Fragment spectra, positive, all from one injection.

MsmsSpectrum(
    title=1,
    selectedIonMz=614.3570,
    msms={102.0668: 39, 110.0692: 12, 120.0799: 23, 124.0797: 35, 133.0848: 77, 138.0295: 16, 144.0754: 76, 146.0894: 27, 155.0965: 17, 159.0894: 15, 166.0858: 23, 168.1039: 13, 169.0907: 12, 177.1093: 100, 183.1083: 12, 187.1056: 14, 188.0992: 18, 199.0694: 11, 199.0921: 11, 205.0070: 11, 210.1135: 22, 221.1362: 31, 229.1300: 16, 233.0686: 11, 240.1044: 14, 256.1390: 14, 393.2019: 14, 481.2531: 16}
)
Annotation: Low-mass fragments fit 144.0754 C5H10N3O2+, 120.0799 C8H10N+. No formula scored well. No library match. RT 3.1 min.

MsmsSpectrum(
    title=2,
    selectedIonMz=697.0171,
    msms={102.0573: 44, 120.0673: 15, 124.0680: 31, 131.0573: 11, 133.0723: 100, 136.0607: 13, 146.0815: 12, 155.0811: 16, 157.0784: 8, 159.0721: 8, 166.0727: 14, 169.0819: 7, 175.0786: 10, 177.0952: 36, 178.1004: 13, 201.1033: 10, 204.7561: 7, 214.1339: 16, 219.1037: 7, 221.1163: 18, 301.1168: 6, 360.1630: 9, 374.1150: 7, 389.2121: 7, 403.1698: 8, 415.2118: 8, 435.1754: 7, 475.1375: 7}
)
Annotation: Low-mass fragments fit 146.0815 C6H12NO3+. No formula scored well. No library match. RT 3.2 min.

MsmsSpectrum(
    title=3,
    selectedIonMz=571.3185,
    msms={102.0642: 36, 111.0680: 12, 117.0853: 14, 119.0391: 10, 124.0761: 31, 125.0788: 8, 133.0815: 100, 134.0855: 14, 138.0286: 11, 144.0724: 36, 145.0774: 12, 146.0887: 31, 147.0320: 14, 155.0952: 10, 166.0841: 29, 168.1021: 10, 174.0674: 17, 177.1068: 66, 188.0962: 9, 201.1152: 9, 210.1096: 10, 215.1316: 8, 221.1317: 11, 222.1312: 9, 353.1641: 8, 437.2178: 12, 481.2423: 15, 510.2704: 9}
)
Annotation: Low-mass fragments fit 138.0286 C5H4N3O2+, 124.0761 C7H10NO+. No formula scored well. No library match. RT 3.2 min.

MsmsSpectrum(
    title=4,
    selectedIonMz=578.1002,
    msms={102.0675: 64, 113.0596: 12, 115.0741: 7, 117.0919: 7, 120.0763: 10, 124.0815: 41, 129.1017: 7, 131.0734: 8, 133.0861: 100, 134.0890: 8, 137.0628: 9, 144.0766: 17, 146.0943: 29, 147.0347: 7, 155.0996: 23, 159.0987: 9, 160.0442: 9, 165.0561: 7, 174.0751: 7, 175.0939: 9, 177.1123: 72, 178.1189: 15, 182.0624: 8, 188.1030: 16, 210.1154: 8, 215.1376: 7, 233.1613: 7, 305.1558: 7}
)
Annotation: Low-mass fragments fit 133.0861 C6H13O3+. No formula scored well. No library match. RT 3.2 min.

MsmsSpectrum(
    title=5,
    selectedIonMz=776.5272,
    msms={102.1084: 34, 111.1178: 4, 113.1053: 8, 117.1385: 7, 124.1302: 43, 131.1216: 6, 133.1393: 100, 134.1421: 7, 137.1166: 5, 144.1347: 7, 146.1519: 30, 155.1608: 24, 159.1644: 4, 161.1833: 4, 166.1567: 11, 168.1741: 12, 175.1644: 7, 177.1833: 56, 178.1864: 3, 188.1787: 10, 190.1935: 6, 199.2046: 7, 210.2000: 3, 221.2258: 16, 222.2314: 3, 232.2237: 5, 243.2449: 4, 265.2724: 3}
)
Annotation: Low-mass fragments fit 168.1741 C11H22N+, 117.1385 C6H17N2+. No formula scored well. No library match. RT 3.4 min.

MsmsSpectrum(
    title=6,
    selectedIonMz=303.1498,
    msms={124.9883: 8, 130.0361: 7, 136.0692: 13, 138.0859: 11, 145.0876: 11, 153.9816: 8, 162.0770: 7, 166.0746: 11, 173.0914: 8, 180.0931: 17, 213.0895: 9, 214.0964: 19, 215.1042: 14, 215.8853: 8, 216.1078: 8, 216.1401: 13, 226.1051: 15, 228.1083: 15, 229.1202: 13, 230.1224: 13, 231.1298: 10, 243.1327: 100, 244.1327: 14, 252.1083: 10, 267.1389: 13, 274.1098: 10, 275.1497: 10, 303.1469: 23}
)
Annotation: Best ion formula, uncertain: C17H20FN2O2+. Much of the strong signal is not assigned to this ion. RT 3.7 min.

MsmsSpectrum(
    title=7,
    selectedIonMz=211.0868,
    msms={107.0855: 7, 108.9261: 7, 111.9846: 5, 115.0544: (6, "C9H7+ (loss of C4H4N2O)"), 121.0025: 7, 136.9998: 5, 140.0493: (27, "C10H6N+ (loss of C3H5NO)"), 140.8468: 6, 141.0527: 12, 150.0758: 6, 151.0564: 5, 162.0251: 5, 164.9888: 5, 167.0198: 5, 167.0605: (13, "C11H7N2+ (loss of C2H4O)"), 168.0675: (17, "C11H8N2+•"), 168.9417: 5, 169.0762: (100, "C11H9N2+ (loss of C2H2O)"), 170.0792: 22, 170.1176: 7, 171.0300: 7, 180.8994: 6, 185.0656: 6, 192.0677: (16, "C13H8N2+•"), 192.0953: 5, 193.0756: (51, "C13H9N2+ (loss of H2O)"), 194.0788: 9, 211.0856: (96, "C13H11N2O+ (precursor)")}
)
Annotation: Best ion formula, uncertain: C13H11N2O+. This spectrum alone may not be enough to confirm it. RT 3.8 min.
Possible structures for C13H10N2O [M+H]+ (probability): 1-acetyl beta carboline, CC(=O)c1nccc2c1[nH]c1ccccc12: 18%; not listed: 82%

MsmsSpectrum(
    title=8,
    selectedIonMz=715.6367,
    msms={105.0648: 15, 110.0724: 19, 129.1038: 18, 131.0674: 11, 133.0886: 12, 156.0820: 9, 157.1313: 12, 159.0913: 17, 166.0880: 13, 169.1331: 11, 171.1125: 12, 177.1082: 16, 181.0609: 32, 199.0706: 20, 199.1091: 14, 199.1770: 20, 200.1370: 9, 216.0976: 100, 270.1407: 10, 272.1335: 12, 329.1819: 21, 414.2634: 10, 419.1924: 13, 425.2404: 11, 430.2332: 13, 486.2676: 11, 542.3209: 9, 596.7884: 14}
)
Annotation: Low-mass fragments fit 105.0648 C3H9N2O2+. No formula scored well. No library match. RT 3.8 min.

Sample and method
Species: Homo sapiens
Acquired on: maXis
Preparation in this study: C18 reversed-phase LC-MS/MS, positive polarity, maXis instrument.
Clinical group: inflammatory bowel disease
Method: C18 LC-MS/MS, positive mode, maXis
Material: stool
Study: IBD Biobank Stool Samples - C18-LC-MS/MS Positive Polarity
